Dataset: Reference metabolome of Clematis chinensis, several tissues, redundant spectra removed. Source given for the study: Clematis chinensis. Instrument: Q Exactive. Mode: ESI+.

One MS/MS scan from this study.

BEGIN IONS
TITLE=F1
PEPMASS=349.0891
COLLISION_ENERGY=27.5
51.9254 6
69.0344 8 C4H5O+
81.0704 12 C6H9+
85.0293 8 C4H5O2+
93.0703 7 C7H9+
147.0437 22 C9H7O2+
185.0421 27 C6H10NaO5+ (loss of C9H8O3)
187.0366 35 C9H8NaO3+ (loss of C6H10O5)
187.0751 64 C12H11O2+ (loss of C3H7NaO6)
247.0466 8
265.0564 7
349.0890 999 C15H18NaO8+ (precursor)
END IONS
Best ion formula, uncertain: C15H18NaO8+.
Ranked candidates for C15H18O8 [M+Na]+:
  0.28 Coumaroyl Hexoside, O=C(C=Cc1ccc(O)cc1)OC1OC(CO)C(O)C(O)C1O
  0.06 O=C(O)C=Cc1ccccc1OC1OC(CO)C(O)C(O)C1O
  0.66 other
